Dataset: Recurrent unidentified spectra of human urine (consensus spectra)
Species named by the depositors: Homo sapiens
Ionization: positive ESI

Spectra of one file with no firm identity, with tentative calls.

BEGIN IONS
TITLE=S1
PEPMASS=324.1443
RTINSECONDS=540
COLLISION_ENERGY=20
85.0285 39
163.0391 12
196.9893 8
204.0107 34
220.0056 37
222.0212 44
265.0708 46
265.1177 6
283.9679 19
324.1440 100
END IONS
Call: The ion is C16H22NO6+. This scan alone may not settle the call.

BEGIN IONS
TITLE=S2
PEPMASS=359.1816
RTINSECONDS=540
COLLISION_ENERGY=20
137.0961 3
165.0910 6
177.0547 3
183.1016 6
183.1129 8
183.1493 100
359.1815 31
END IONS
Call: Ion formula probably C16H27N2O7+.
Annotated peaks: 165.0910 C10H13O2+ | 183.1016 C10H15O3+ | 183.1129 C9H15N2O2+ | 183.1493 C10H19N2O+ | 359.1815 C16H27N2O7+ precursor
Structure candidates for C16H26N2O7 [M+H]+, most likely first: 11% CC12CN3CN(C1)CC(C)(C3)C2OC1OC(C(=O)O)C(O)C(O)C1O (in silico) | 89% none of these

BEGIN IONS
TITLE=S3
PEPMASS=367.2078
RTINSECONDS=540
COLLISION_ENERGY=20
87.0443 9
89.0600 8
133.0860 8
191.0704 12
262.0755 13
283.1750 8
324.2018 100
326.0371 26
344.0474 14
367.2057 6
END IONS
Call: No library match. Formula candidates: C15H31N2O8+ (score 0.23, explains 56%). Precursor loses HNCO to 324.2018. Small ions: 133.0860 C6H13O3+, 89.0600 C4H9O2+, 87.0443 C4H7O2+.

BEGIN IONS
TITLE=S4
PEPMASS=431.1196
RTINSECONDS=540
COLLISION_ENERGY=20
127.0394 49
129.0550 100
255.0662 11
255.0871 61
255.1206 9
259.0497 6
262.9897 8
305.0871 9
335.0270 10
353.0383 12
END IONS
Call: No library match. Formula: undetermined. Precursor loses C6H8O6 to 255.0871. Small ions: 129.0550 C6H9O3+, 127.0394 C6H7O3+.

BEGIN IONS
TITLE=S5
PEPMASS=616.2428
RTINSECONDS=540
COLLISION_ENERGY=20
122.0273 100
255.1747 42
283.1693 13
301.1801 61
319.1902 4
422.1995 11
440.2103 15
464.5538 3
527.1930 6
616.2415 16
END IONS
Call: Likely formula C28H41NO12S ([M+H]+, ion C28H42NO12S+).
Annotated peaks: 122.0273 C3H8NO2S+ | 255.1747 C18H23O+ | 283.1693 C19H23O2+ | 301.1801 C19H25O3+ | 422.1995 C22H32NO5S+ | 440.2103 C22H34NO6S+ | 616.2415 C28H42NO12S+ precursor

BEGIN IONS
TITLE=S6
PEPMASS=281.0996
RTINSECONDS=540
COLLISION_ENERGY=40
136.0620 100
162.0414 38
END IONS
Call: [M+H]+ of C10H12N6O4; best candidate, uncertain: 3-hydroxy-2-(7H-purin-6-ylcarbamoylamino)butanoic acid, CC(O)C(NC(=O)Nc1ncnc2nc[nH]c12)C(=O)O.
Annotated peaks: 136.0620 C5H6N5+ | 162.0414 C6H4N5O+
Structure candidates for C10H12N6O4 [M+H]+, most likely first: 66% 3-hydroxy-2-(7H-purin-6-ylcarbamoylamino)butanoic acid, CC(O)C(NC(=O)Nc1ncnc2nc[nH]c12)C(=O)O | 34% none of these

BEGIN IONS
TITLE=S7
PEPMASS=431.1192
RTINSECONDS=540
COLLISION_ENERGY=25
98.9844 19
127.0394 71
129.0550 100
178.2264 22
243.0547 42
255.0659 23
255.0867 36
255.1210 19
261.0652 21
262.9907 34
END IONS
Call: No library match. Formula: undetermined. Precursor loses C6H8O6 to 255.0867. Small ions: 129.0550 C6H9O3+, 127.0394 C6H7O3+.

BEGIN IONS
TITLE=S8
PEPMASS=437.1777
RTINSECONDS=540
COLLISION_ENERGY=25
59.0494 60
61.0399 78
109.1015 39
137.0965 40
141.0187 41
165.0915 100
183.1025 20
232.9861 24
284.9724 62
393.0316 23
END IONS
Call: Ion formula probably C17H29N2O11+.
Annotated peaks: 59.0494 C3H7O+ | 109.1015 C8H13+ | 137.0965 C9H13O+ | 141.0187 C6H5O4+ | 165.0915 C10H13O2+ | 183.1025 C10H15O3+

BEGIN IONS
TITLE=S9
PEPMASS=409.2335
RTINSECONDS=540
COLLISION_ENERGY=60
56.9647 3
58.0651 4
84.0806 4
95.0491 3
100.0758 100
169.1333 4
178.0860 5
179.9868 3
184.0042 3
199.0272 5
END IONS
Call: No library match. Formula candidates: C21H33N2O6+ (score 0.28, explains 55%). Small ions: 100.0758 C5H10NO+.

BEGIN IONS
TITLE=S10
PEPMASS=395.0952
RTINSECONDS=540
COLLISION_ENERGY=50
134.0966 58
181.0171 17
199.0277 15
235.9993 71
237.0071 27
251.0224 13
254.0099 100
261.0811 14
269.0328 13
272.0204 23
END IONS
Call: The ion is C16H20NaO10+. This scan alone may not settle the call. Some main peaks are unassigned, so the spectrum may be mixed.

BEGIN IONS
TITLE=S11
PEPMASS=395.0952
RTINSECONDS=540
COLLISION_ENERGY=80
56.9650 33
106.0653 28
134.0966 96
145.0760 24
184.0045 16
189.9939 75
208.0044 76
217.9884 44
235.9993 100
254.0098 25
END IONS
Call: The ion is C16H20NaO10+. This scan alone may not settle the call. Some main peaks are unassigned, so the spectrum may be mixed.

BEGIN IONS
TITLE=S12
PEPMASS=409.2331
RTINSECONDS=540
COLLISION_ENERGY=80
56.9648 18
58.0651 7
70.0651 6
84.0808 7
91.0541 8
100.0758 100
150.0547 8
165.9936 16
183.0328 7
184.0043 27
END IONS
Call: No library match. Formula: undetermined. Small ions: 100.0758 C5H10NO+, 91.0541 C7H7+, 84.0808 C5H10N+, 70.0651 C4H8N+, 58.0651 C3H8N+.

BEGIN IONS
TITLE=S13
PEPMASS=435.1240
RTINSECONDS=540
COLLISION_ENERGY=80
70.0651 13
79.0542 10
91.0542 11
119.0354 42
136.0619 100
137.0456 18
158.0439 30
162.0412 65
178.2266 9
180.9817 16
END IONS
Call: Likely N6-Threonylcarbamoyladenosine, CC(O)C(NC(=O)Nc1ncnc2c1ncn2C1OC(CO)C(O)C1O)C(=O)O or a close isomer (C15H20N6O8, [M+Na]+).
Annotated peaks: 70.0651 C4H8N+ | 79.0542 C6H7+ | 91.0542 C7H7+ | 119.0354 C5H3N4+ | 136.0619 C5H6N5+ | 158.0439 C5H5N5Na+ | 162.0412 C6H4N5O+
Structure candidates for C15H20N6O8 [M+Na]+, most likely first: 42% N6-Threonylcarbamoyladenosine, CC(O)C(NC(=O)Nc1ncnc2c1ncn2C1OC(CO)C(O)C1O)C(=O)O | 4% CC(O)C(NC(=O)Nc1ncnc2nc[nH]c12)C(=O)OC1OC(CO)C(O)C1O | 54% none of these

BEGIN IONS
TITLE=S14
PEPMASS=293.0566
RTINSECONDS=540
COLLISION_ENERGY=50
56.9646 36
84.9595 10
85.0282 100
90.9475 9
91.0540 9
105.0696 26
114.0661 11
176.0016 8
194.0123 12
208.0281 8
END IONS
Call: Ion formula probably C11H14N2NaO4S+.
Annotated peaks: 85.0282 C4H5O2+ | 91.0540 C7H7+ | 105.0696 C8H9+ | 176.0016 C5H6NO4S+ | 194.0123 C6H7N2NaO2S+•

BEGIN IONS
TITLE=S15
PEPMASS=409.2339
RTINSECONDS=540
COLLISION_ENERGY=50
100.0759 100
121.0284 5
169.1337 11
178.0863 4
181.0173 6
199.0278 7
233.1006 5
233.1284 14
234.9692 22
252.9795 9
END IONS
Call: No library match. Formula candidates: C21H33N2O6+ (score 0.23, explains 52%). Small ions: 169.1337 C9H17N2O+, 100.0759 C5H10NO+.
